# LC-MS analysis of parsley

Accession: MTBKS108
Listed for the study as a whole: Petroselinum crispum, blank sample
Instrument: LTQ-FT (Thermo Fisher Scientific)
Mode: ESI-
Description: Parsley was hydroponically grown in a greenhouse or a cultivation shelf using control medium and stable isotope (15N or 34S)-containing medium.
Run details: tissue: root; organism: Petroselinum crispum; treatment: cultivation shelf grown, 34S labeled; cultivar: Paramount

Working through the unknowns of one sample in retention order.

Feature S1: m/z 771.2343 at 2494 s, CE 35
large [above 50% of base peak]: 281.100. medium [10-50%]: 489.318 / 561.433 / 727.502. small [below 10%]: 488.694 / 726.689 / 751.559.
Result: Best ion formula, uncertain: C34H43O20-.

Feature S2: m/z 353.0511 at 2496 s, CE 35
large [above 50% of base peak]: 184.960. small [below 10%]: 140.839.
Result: Formula candidates: C9H14N4O9P-, score 0.09.

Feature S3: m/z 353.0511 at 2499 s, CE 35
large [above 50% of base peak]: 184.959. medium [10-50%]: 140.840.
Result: Reads as inorganic or metal-containing ion. Estimated probability 0.65.

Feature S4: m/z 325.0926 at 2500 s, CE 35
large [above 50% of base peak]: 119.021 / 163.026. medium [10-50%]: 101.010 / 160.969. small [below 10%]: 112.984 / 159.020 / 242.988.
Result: Best ion formula, uncertain: C15H17O8-. This scan alone may not settle the call. Some main peaks are unassigned, so the spectrum may be mixed.

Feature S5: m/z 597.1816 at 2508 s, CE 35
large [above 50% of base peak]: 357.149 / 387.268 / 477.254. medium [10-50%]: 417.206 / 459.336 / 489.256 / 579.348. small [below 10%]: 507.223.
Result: Best ion formula, uncertain: C27H33O15-. This scan alone may not settle the call. Some main peaks are unassigned, so the spectrum may be mixed.

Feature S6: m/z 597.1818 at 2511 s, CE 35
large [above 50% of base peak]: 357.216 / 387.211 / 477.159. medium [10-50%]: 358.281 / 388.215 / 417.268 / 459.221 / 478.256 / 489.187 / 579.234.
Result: Best ion formula, uncertain: C27H33O15-. This scan alone may not settle the call. Some main peaks are unassigned, so the spectrum may be mixed.

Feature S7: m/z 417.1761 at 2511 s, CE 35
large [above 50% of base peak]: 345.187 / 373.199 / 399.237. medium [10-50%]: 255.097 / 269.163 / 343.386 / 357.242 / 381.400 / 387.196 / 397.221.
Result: Best ion formula, uncertain: C19H29O10-. Some main peaks are unassigned, so the spectrum may be mixed.

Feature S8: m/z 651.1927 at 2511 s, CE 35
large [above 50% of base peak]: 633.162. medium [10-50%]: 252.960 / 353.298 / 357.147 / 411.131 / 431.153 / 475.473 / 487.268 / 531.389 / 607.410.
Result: Best ion formula, uncertain: C30H35O16-. This scan alone may not settle the call. Some main peaks are unassigned, so the spectrum may be mixed.

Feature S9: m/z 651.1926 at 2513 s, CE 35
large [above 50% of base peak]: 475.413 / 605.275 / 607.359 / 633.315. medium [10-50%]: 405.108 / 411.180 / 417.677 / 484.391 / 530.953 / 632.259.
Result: Best ion formula, uncertain: C30H35O16-. Some main peaks are unassigned, so the spectrum may be mixed.

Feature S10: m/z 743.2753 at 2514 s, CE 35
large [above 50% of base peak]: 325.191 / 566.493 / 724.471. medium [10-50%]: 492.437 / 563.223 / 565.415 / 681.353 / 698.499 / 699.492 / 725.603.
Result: Best ion formula, uncertain: C34H47O18-. Some main peaks are unassigned, so the spectrum may be mixed.

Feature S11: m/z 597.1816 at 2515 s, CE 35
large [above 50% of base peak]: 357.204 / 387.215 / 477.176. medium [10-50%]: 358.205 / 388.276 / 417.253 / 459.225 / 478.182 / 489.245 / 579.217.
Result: Best ion formula, uncertain: C27H33O15-. This scan alone may not settle the call.

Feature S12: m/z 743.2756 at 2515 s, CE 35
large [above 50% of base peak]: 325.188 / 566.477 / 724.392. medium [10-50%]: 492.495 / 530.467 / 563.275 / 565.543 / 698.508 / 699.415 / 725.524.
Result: Best ion formula, uncertain: C34H47O18-. Some main peaks are unassigned, so the spectrum may be mixed.

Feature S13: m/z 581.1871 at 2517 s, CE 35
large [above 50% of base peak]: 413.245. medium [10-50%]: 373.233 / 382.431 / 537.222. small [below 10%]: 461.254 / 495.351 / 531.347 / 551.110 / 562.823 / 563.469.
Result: Best ion formula, uncertain: C27H33O14-. This scan alone may not settle the call. Some main peaks are unassigned, so the spectrum may be mixed.

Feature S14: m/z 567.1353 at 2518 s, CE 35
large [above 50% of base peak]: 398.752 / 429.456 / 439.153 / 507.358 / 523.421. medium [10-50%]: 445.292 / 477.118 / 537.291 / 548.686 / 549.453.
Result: Best ion formula, uncertain: C25H27O15-. This scan alone may not settle the call. Some main peaks are unassigned, so the spectrum may be mixed.

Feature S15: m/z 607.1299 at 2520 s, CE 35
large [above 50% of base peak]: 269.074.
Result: Best ion formula, uncertain: C27H27O16-. This scan alone may not settle the call. Some main peaks are unassigned, so the spectrum may be mixed.
